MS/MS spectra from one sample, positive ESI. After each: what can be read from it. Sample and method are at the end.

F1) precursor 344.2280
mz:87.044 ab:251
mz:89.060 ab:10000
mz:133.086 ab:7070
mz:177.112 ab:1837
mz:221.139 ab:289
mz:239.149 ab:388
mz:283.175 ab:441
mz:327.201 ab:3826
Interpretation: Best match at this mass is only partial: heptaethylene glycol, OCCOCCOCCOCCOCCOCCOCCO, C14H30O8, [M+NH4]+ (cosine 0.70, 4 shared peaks). Low-mass fragments fit 133.086 C6H13O3+, 89.060 C4H9O2+. Possible markers: 133.086 (polyethylene glycol unit), 89.060 (polyethylene glycol unit). RT 201 s.

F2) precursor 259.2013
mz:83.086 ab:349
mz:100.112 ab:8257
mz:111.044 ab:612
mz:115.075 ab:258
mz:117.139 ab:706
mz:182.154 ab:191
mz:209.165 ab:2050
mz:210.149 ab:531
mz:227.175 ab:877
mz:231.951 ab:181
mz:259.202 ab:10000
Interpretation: Low-mass fragments fit 117.139 C6H17N2+, 100.112 C6H14N+. RT 192 s.

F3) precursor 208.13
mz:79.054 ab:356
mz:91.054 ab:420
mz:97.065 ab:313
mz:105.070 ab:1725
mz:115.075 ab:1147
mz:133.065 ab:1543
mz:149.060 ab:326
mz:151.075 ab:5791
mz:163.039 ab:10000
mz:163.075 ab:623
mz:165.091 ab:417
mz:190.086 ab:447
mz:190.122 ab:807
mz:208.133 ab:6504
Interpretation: Low-mass fragments fit 115.075 C6H11O2+. RT 179 s.

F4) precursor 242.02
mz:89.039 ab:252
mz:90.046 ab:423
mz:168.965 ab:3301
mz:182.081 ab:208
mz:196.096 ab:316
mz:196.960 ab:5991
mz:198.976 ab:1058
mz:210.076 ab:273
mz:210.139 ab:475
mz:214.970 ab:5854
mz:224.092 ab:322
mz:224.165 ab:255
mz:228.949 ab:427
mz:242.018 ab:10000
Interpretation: Likely inorganic or metal-containing ion. Estimated probability 0.80. RT 185 s.

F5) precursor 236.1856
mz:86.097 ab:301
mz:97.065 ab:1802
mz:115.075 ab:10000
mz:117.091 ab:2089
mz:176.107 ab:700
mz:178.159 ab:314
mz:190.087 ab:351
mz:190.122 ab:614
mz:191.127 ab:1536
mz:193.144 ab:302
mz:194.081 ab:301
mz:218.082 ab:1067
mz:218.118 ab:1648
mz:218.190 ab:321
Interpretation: Low-mass fragments fit 117.091 C6H13O2+. RT 198 s.

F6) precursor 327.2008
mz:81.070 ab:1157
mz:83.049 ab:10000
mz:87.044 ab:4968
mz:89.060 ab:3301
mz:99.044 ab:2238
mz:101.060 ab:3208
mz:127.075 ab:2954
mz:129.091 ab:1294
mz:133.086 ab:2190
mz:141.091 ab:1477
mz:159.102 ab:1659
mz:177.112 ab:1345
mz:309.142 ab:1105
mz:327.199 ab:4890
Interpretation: Low-mass fragments fit 133.086 C6H13O3+, 129.091 C7H13O2+, 127.075 C7H11O2+, 101.060 C5H9O2+, 99.044 C5H7O2+, 89.060 C4H9O2+, 87.044 C4H7O2+, 83.049 C5H7O+. Possible markers: 133.086 (polyethylene glycol unit), 89.060 (polyethylene glycol unit). RT 194 s.

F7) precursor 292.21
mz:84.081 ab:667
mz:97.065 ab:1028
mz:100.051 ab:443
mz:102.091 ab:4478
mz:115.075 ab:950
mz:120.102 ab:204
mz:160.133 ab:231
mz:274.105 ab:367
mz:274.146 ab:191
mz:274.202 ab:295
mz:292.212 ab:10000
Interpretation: Low-mass fragments fit 115.075 C6H11O2+, 102.091 C5H12NO+, 100.051 C3H6N3O+, 84.081 C5H10N+. RT 173 s.

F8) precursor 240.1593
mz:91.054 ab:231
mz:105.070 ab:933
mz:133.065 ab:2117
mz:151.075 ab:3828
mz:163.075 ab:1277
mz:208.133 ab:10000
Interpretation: Low-mass fragments fit 105.070 C8H9+. RT 203 s.

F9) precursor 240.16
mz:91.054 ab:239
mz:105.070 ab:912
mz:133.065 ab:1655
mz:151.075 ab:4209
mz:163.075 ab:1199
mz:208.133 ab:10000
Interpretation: Low-mass fragments fit 105.070 C8H9+. RT 191 s.

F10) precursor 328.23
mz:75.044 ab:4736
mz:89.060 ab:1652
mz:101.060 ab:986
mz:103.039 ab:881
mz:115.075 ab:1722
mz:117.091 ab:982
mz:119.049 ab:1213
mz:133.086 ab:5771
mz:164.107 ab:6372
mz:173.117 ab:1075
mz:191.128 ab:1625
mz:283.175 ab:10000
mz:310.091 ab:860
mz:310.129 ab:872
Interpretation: Low-mass fragments fit 117.091 C6H13O2+, 115.075 C6H11O2+, 103.039 C4H7O3+, 101.060 C5H9O2+, 89.060 C4H9O2+, 75.044 C3H7O2+. Possible markers: 89.060 (polyethylene glycol unit). RT 164 s.

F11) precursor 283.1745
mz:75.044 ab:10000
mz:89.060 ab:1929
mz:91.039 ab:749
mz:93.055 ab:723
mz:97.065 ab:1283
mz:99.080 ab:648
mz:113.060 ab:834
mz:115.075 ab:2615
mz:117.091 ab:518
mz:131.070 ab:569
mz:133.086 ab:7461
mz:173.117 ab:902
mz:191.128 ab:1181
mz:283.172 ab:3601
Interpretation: Low-mass fragments fit 133.086 C6H13O3+, 115.075 C6H11O2+, 113.060 C6H9O2+, 97.065 C6H9O+, 93.055 C3H9O3+, 91.039 C3H7O3+, 89.060 C4H9O2+, 75.044 C3H7O2+. Possible markers: 133.086 (polyethylene glycol unit), 89.060 (polyethylene glycol unit). RT 168 s.

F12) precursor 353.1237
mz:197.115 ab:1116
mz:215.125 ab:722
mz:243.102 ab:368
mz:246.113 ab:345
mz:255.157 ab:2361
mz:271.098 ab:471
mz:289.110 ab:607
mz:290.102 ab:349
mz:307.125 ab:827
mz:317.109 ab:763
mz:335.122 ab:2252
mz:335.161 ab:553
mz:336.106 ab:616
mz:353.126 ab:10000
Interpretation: Unassigned. RT 164 s.

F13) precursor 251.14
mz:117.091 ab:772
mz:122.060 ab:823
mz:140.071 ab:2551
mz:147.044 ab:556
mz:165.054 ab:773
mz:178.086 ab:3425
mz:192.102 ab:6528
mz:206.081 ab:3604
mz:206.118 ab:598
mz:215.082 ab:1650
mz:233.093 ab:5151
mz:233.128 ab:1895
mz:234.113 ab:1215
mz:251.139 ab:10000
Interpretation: Low-mass fragments fit 140.071 C7H10NO2+, 122.060 C7H8NO+, 117.091 C6H13O2+. RT 170 s.

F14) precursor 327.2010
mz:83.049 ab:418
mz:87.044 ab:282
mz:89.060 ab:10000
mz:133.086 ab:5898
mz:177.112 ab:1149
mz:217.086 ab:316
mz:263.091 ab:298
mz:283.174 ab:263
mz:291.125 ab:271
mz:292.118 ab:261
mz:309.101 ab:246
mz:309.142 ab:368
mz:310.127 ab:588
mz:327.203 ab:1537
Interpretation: Low-mass fragments fit 133.086 C6H13O3+, 89.060 C4H9O2+. Possible markers: 133.086 (polyethylene glycol unit), 89.060 (polyethylene glycol unit). RT 200 s.

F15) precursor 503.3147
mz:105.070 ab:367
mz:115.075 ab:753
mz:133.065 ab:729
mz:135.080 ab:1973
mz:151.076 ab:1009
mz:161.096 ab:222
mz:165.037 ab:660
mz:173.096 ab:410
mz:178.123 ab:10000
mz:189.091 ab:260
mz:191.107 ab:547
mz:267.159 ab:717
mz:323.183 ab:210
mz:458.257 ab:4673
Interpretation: Low-mass fragments fit 135.080 C9H11O+, 115.075 C6H11O2+. RT 195 s.

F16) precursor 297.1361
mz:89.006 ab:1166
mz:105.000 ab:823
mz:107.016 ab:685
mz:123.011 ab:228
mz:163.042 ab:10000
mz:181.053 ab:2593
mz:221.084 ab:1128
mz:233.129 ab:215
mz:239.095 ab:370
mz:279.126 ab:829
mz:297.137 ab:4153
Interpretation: Not annotated. RT 164 s.

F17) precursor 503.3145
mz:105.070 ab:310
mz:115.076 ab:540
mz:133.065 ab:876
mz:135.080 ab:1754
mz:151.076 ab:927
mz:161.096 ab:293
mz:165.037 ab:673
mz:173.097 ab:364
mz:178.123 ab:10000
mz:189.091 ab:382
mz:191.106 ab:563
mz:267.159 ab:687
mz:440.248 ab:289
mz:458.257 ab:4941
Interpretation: Low-mass fragments fit 135.080 C9H11O+, 115.076 C6H11O2+. RT 189 s.

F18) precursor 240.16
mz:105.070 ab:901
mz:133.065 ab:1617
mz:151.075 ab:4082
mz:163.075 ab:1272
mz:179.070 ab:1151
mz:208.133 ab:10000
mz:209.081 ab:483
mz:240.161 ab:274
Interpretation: Low-mass fragments fit 105.070 C8H9+. RT 185 s.

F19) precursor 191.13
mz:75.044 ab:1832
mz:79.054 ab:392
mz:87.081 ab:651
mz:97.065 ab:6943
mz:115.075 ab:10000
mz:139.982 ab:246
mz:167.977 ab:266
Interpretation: Low-mass fragments fit 75.044 C3H7O2+. RT 203 s.

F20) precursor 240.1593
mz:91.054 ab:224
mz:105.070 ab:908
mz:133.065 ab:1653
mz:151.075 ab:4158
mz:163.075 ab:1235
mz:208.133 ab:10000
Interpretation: Low-mass fragments fit 105.070 C8H9+. RT 197 s.

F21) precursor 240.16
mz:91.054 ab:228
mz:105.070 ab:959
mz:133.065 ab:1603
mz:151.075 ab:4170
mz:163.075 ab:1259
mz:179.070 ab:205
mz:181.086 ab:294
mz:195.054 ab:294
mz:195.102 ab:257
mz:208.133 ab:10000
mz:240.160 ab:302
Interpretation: Low-mass fragments fit 105.070 C8H9+. RT 179 s.

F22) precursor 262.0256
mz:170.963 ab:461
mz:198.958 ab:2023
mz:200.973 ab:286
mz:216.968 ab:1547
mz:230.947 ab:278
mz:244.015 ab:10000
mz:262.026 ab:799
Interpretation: Ion formula probably C10H15BrNO2+. The selected precursor is its M+2 isotope peak. RT 181 s.

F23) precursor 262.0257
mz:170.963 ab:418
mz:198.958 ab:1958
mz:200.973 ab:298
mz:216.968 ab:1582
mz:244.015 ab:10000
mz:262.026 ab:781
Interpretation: Unassigned. RT 166 s.

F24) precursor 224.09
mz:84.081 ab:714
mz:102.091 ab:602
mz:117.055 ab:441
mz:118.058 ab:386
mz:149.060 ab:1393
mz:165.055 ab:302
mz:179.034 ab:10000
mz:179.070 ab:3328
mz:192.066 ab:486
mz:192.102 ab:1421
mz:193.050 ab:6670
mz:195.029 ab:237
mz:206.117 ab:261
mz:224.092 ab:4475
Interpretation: Low-mass fragments fit 102.091 C5H12NO+, 84.081 C5H10N+. RT 174 s.

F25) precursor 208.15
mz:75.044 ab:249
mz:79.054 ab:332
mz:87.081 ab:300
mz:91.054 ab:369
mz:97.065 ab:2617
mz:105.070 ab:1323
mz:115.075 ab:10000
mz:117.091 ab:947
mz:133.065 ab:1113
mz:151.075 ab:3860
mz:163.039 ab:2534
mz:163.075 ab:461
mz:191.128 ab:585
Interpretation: Unassigned. RT 193 s.

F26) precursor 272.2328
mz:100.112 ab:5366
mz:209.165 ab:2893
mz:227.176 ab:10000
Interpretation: Low-mass fragments fit 100.112 C6H14N+. RT 175 s.

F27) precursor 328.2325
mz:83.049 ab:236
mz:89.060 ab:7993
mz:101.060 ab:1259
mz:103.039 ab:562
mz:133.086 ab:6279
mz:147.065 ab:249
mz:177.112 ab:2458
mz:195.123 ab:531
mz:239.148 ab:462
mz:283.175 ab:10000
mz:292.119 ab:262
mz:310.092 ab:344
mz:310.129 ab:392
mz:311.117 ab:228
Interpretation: Low-mass fragments fit 103.039 C4H7O3+, 101.060 C5H9O2+, 89.060 C4H9O2+. Possible markers: 89.060 (polyethylene glycol unit). RT 176 s.

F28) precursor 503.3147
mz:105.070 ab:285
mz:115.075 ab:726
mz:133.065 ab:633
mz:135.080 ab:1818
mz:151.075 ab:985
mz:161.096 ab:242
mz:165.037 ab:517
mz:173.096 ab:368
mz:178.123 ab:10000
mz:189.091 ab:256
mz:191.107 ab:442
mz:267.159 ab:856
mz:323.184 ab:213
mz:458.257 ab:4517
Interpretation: Low-mass fragments fit 135.080 C9H11O+, 115.075 C6H11O2+. RT 201 s.

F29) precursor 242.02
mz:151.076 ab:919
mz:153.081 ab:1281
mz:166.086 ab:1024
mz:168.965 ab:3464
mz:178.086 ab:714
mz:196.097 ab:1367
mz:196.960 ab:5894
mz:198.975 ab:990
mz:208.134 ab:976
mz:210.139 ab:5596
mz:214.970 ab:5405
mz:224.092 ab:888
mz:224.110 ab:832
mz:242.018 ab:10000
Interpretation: Unassigned. RT 191 s.

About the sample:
Source given for the study: environmental samples
Mass spectrometer: Q Exactive
Study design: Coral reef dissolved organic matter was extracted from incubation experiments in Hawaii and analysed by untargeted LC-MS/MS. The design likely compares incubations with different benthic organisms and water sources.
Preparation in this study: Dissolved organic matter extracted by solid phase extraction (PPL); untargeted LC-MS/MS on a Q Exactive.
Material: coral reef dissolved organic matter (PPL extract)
Setting: coral reef incubation experiment
Extract: solid phase extraction PPL
Data set: Coral reef DOM - REACTOME Hawaii 2017
